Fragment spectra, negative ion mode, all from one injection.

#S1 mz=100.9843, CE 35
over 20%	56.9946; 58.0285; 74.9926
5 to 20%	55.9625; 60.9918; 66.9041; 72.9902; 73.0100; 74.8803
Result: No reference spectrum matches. No formula scored well. Neutral losses: CO to 72.9902, CO2 to 56.9946, CH3NO to 55.9625. It comes off at 12.7 min.

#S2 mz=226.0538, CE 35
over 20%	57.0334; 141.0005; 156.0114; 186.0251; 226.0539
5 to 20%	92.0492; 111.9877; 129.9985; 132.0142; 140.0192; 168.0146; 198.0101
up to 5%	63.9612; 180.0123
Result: The ion is C10H12NO3S-. It comes off at 12.4 min.

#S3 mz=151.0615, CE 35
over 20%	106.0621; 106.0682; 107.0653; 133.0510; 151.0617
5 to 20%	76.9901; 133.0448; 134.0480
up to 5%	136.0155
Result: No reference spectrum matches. No formula scored well. Neutral losses: H2O to 133.0510. Fragments with one fitting formula: 133.0510 C5H9O4-. It comes off at 12.4 min.

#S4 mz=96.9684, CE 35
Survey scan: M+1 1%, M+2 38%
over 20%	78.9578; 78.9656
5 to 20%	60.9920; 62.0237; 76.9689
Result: Likely inorganic or metal-containing ion. This scan alone may not settle the call. It comes off at 12.6 min.

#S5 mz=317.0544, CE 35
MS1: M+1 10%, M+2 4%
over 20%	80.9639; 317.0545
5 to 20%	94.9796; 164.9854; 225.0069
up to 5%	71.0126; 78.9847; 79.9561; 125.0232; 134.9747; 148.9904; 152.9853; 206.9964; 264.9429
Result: The ion is C9H17O10S-. This scan alone may not settle the call. It comes off at 12.6 min.

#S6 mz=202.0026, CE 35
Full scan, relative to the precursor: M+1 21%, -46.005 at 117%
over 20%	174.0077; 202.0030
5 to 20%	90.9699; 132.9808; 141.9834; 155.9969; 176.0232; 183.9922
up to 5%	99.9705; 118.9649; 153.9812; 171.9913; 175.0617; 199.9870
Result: Likely inorganic or metal-containing ion. This scan alone may not settle the call. It comes off at 12.4 min.

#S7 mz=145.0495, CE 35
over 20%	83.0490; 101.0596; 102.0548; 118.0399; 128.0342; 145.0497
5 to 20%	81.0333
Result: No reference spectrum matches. No formula scored well. Neutral losses: HCN to 118.0399, CO2 to 101.0596, CH2O2 + H2O to 81.0333. It comes off at 12.5 min.

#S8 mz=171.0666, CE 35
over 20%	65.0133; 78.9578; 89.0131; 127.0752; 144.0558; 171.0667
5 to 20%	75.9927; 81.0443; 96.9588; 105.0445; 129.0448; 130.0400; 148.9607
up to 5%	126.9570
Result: Ion formula probably C9H7N4-. The call may need more than this one scan. It comes off at 12.6 min.

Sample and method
Mass spectrometer: Q Exactive
Preparation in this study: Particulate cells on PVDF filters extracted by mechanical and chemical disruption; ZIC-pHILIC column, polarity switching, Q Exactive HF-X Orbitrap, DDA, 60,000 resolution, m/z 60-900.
Dose: 90 nM
Material: marine particulate matter on filter
Method: HILIC negative mode DDA
Treatment: 13C7,15N-labelled homarine
Latitude and longitude as deposited: 48.15 N, 123.01 W
Setting: Puget Sound seawater, 8 m depth, summer
Time: 48 hours
Study: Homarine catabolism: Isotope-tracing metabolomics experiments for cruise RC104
